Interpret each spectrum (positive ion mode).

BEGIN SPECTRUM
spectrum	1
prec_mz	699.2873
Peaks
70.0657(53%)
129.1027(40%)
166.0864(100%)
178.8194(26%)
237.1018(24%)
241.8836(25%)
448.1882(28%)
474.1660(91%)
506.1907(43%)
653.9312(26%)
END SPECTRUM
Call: Low-mass fragments fit 129.1027 C6H13N2O+, 70.0657 C4H8N+. CE 27.5.

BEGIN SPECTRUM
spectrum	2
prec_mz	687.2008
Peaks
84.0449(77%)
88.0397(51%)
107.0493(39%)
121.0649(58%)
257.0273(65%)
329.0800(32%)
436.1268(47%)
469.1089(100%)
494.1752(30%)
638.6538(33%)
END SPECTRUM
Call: Low-mass fragments fit 121.0649 C8H9O+, 107.0493 C7H7O+, 88.0397 C3H6NO2+, 84.0449 C4H6NO+. CE 27.5.

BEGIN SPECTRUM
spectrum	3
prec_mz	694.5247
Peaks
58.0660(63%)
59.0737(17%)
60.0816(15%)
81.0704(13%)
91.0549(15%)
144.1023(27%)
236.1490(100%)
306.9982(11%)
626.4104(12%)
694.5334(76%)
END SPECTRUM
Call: Low-mass fragments fit 144.1023 C7H14NO2+, 91.0549 C7H7+, 81.0704 C6H9+. CE 27.5.

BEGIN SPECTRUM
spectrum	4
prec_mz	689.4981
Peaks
55.0550(24%) = C4H7+
81.0704(46%) = C6H9+
95.0859(27%) = C7H11+
105.0704(36%) = C8H9+
109.0651(78%) = C7H9O+
165.1274(97%) = C11H17O+
289.2161(100%) = C19H29O2+
291.2322(58%) = C19H31O2+
307.2271(28%) = C19H31O3+
671.4824(27%)
END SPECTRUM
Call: Ion C41H69O8+, likely [M+H]+ of C41H68O8; structure open. CE 27.5.

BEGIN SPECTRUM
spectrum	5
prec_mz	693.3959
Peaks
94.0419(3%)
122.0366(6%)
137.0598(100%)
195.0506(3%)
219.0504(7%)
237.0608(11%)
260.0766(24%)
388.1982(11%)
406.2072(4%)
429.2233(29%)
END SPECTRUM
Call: Tentative formulas, best first: C36H57N2O11+ 0.27. CE 27.5.

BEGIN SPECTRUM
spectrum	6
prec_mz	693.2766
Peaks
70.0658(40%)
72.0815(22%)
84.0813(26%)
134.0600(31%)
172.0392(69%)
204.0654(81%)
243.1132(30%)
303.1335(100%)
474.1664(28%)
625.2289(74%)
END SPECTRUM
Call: Low-mass fragments fit 134.0600 C8H8NO+, 84.0813 C5H10N+, 72.0815 C4H10N+. CE 27.5.

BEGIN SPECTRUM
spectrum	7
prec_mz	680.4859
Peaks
60.0815(8%) = C3H10N+
71.0738(3%)
86.0969(40%) = C5H12N+
98.9844(2%)
104.1072(2%)
124.9999(23%) = C2H6O4P+
184.0732(100%) = C5H15NO4P+
680.4877(5%) = precursor
END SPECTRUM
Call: Best ion formula, uncertain: C35H71NO9P+. Class: Glycerophospholipids. CE 27.5.

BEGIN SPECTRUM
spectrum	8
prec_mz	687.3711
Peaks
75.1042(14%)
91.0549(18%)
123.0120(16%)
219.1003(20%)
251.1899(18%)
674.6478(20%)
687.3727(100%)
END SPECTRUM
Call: Best ion formula, uncertain: C36H56NaO11+. CE 27.5.

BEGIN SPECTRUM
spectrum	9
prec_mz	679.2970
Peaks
148.0757(33%) = C9H10NO+
166.0862(45%) = C9H12NO2+
172.0396(48%) = C10H6NO2+
204.0653(100%) = C11H10NO3+
279.1129(35%) = C17H15N2O2+
297.1236(37%) = C17H17N2O3+
339.1327(41%) = C16H21NO7+•
472.1863(57%) = C24H28N2O8+•
504.2127(80%) = C28H30N3O6+
629.2580(44%)
END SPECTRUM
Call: [M+H]+ of C35H42N4O10; a weak lead is Hv-NCC-1, COC(=O)C1C(=O)c2c([nH]c(Cc3[nH]c(C=O)c(C)c3CCO)c2C)C1c1[nH]c(CC2NC(=O)C(C(O)CO)=C2C)c(C)c1CCC(=O)O or something close to it. Class: Tetrapyrroles and derivatives. CE 27.5.
Candidates for C35H42N4O10 [M+H]+, with the chance of each: 0.40 Hv-NCC-1, COC(=O)C1C(=O)c2c([nH]c(Cc3[nH]c(C=O)c(C)c3CCO)c2C)C1c1[nH]c(CC2NC(=O)C(C(O)CO)=C2C)c(C)c1CCC(=O)O; 0.60 none of these

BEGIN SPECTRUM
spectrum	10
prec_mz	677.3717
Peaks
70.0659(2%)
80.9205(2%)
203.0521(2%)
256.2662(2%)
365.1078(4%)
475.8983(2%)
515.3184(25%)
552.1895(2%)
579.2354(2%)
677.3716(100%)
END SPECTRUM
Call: Best ion formula, uncertain: C31H58NaO14+. CE 27.5.

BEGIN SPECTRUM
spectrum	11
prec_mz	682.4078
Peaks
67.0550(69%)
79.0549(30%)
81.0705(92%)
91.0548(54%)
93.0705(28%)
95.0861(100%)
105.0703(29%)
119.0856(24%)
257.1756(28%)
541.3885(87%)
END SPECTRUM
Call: Tentative formulas, best first: C36H61NO9P+ 0.60. The first would be C36H60NO9P as [M+H]+. If C36H61NO9P+: fragment formulas: 257.1756 C14H25O4+, 119.0856 C9H11+, 105.0703 C8H9+, 95.0861 C7H11+, 93.0705 C7H9+, 91.0548 C7H7+, 81.0705 C6H9+, 79.0549 C6H7+, 67.0550 C5H7+. CE 27.5.

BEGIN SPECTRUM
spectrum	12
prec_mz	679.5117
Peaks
55.0550(9%) = C4H7+
83.0861(18%) = C6H11+
100.1125(100%) = C6H14N+
111.0443(11%) = C6H7O2+
128.0707(8%) = C6H10NO2+
182.1540(35%) = C11H20NO+
209.1648(31%) = C12H21N2O+
210.1487(42%) = C12H20NO2+
661.5005(9%)
679.5109(70%) = precursor
END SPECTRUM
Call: [M+H]+ of C36H66N6O6; a weak lead is O=C1CCCCC(=O)NCCCCCCNC(=O)CCCCC(=O)NCCCCCCNC(=O)CCCCC(=O)NCCCCCCN1 or something close to it. Class: Lactams. CE 27.5.
Candidates for C36H66N6O6 [M+H]+, with the chance of each: 0.35 O=C1CCCCC(=O)NCCCCCCNC(=O)CCCCC(=O)NCCCCCCNC(=O)CCCCC(=O)NCCCCCCN1; 0.65 none of these

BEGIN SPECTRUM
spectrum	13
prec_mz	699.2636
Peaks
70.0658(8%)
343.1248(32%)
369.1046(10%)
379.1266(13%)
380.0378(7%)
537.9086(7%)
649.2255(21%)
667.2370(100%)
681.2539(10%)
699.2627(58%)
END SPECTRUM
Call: Ion C35H40N4NaO10+, likely [M+Na]+ of C35H40N4O10; structure open. CE 27.5.

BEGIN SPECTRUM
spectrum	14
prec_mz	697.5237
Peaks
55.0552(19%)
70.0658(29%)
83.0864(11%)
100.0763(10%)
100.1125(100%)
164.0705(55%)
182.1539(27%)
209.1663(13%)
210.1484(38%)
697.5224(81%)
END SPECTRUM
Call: Low-mass fragments fit 100.1125 C6H14N+, 100.0763 C5H10NO+, 70.0658 C4H8N+. CE 27.5.

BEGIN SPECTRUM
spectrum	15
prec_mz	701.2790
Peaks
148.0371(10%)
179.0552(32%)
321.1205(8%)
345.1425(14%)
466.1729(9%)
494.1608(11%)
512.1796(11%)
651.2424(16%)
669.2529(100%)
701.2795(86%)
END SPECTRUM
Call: Not annotated. CE 27.5.

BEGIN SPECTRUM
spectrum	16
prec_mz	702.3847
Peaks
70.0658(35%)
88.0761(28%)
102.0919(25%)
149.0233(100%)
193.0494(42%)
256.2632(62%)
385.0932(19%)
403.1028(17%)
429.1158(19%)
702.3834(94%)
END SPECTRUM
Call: Low-mass fragments fit 149.0233 C8H5O3+, 102.0919 C5H12NO+, 88.0761 C4H10NO+, 70.0658 C4H8N+. CE 27.5.

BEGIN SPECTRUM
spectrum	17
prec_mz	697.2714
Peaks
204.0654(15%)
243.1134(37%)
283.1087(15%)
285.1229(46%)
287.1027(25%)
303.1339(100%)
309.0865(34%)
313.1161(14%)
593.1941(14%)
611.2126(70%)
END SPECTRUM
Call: Not annotated. CE 27.5.

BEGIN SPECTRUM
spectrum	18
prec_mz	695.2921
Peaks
134.0601(31%) = C8H8NO+
152.0706(31%) = C8H10NO2+
162.0550(31%) = C9H8NO2+
166.0862(36%) = C9H12NO2+
172.0392(51%) = C10H6NO2+
204.0655(100%) = C11H10NO3+
337.1178(31%)
353.1128(58%)
488.1817(46%) = C27H26N3O6+
520.2075(58%) = C25H32N2O10+•
END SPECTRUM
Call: Best ion formula, uncertain: C35H43N4O11+. Class: Tetrapyrroles and derivatives. CE 27.5.
Candidates for C35H42N4O11 [M+H]+, with the chance of each: 0.08 COC(=O)C1C(=O)c2c([nH]c(Cc3[nH]c(C=O)c(C)c3CCO)c2C)C1c1[nH]c(CC2NC(=O)C(C(O)CO)=C2C)c(CO)c1CCC(=O)O (in silico); 0.04 COC(=O)C1C(=O)c2c([nH]c(Cc3[nH]c(C=O)c(C)c3CCO)c2C)C1c1[nH]c(CC2NC(=O)C(C(O)CO)=C2C)c(C)c1CC(O)C(=O)O (in silico); 0.88 none of these

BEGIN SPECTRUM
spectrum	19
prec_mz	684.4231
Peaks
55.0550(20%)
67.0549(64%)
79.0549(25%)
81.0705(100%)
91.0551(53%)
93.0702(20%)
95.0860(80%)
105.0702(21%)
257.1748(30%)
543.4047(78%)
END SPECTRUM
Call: Neutral losses: C2H8NO4P to 543.4047. Tentative formulas, best first: C36H63NO9P+ 0.79. The first would be C36H62NO9P as [M+H]+. If C36H63NO9P+: fragment formulas: 257.1748 C14H25O4+, 105.0702 C8H9+, 95.0860 C7H11+, 93.0702 C7H9+, 91.0551 C7H7+, 81.0705 C6H9+, 79.0549 C6H7+, 67.0549 C5H7+, 55.0550 C4H7+. CE 27.5.

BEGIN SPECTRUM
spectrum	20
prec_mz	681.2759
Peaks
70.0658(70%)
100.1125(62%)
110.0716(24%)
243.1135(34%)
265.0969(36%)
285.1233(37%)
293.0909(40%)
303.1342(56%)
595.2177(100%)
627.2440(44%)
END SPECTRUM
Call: Low-mass fragments fit 110.0716 C5H8N3+, 100.1125 C6H14N+, 70.0658 C4H8N+. CE 27.5.

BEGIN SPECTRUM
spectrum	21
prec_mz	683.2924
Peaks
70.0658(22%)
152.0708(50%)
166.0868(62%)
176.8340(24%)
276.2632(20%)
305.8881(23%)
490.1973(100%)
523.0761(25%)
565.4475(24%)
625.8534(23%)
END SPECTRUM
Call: Low-mass fragments fit 166.0868 C9H12NO2+, 152.0708 C8H10NO2+, 70.0658 C4H8N+. CE 27.5.

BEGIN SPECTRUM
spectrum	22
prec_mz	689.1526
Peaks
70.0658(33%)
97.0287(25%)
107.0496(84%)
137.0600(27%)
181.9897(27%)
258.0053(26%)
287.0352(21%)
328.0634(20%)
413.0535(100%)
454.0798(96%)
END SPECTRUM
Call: Low-mass fragments fit 107.0496 C7H7O+, 97.0287 C5H5O2+, 70.0658 C4H8N+. CE 27.5.

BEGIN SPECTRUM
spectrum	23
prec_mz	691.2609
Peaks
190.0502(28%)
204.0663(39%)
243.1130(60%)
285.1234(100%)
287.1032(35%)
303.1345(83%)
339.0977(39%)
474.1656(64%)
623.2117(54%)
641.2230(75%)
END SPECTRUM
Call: No annotation. CE 27.5.

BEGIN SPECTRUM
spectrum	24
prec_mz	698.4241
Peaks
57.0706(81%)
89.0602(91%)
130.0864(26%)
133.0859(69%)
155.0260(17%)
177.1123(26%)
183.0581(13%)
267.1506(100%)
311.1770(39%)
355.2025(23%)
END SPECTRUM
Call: Low-mass fragments fit 133.0859 C6H13O3+, 130.0864 C6H12NO2+, 89.0602 C4H9O2+. CE 27.5.

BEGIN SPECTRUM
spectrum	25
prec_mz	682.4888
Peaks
57.0706(10%) = C4H9+
58.0660(59%) = C3H8N+
59.0738(19%)
60.0815(11%) = C3H10N+
144.1021(15%) = C7H14NO2+
236.1492(96%) = C10H22NO5+
474.3793(17%) = C26H52NO6+
491.4431(10%)
649.9080(10%)
682.4877(100%) = precursor
END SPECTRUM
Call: Best ion formula, uncertain: C38H68NO9+. CE 27.5.

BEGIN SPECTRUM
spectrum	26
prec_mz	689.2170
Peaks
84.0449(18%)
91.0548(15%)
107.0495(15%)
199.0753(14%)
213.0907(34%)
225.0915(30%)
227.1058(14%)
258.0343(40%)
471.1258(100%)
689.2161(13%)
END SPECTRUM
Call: Low-mass fragments fit 107.0495 C7H7O+, 91.0548 C7H7+, 84.0449 C4H6NO+. CE 27.5.

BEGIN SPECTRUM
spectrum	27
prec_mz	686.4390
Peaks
55.0550(43%) = C4H7+
67.0550(51%) = C5H7+
69.0706(58%) = C5H9+
79.0549(32%) = C6H7+
81.0704(31%) = C6H9+
83.0861(36%) = C6H11+
91.0548(49%) = C7H7+
93.0703(34%) = C7H9+
259.1891(34%)
545.4198(100%) = C34H57O5+
END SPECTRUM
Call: Best ion formula, uncertain: C36H65NO9P+. CE 27.5.

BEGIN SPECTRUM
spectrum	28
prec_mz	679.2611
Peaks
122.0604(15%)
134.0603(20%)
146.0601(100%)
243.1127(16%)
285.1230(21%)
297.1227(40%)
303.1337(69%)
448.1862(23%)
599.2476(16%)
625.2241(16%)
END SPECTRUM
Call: Low-mass fragments fit 146.0601 C9H8NO+, 122.0604 C7H8NO+. CE 27.5.

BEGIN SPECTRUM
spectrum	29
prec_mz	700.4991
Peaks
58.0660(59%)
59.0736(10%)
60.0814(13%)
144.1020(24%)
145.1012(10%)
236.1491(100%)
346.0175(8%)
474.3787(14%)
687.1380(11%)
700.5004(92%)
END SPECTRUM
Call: Low-mass fragments fit 145.1012 C11H13+, 144.1020 C7H14NO2+, 60.0814 C3H10N+. CE 27.5.

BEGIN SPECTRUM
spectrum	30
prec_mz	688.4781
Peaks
67.0552(16%) = C5H7+
81.0704(36%) = C6H9+
89.0606(16%)
91.0549(18%) = C7H7+
137.0596(100%) = C8H9O2+
277.1799(31%) = C17H25O3+
295.1928(16%)
351.2185(20%) = C20H31O5+
359.2592(14%) = C23H35O3+
635.4294(19%)
END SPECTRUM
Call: Best ion formula, uncertain: C40H66NO8+. CE 27.5.

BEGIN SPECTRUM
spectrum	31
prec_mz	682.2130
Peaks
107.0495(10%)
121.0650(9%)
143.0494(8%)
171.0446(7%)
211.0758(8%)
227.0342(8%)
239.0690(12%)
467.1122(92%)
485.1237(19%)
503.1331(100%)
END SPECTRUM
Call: Best ion formula, uncertain: C34H36NO14+. CE 27.5.

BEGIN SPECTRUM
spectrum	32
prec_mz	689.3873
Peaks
57.0707(15%) = C4H9+
85.0291(14%) = C4H5O2+
89.0604(24%) = C4H9O2+
93.0707(11%) = C7H9+
133.0862(13%) = C6H13O3+
301.1109(20%)
302.1143(19%)
505.9874(9%)
519.6822(11%)
689.3889(100%) = precursor
END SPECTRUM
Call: Best ion formula, uncertain: C36H58NaO11+. CE 27.5.

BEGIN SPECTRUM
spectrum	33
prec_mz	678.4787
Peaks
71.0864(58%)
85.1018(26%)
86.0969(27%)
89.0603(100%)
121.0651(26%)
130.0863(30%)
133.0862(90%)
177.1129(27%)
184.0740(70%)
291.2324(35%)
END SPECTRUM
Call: Low-mass fragments fit 133.0862 C6H13O3+, 130.0863 C6H12NO2+, 121.0651 C8H9O+, 89.0603 C4H9O2+, 86.0969 C5H12N+, 85.1018 C6H13+. CE 27.5.

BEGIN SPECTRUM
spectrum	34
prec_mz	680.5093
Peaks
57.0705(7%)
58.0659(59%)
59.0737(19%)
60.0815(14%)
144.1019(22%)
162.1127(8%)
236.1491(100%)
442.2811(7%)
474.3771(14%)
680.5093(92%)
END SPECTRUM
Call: Low-mass fragments fit 162.1127 C7H16NO3+, 144.1019 C7H14NO2+, 57.0705 C4H9+. CE 27.5.

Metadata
Organism listed for the study: Marchantia polymorpha
Mass spectrometer: Q Exactive
Study: Reference metabolome of Marchantia polymorpha, several tissues, redundant spectra removed
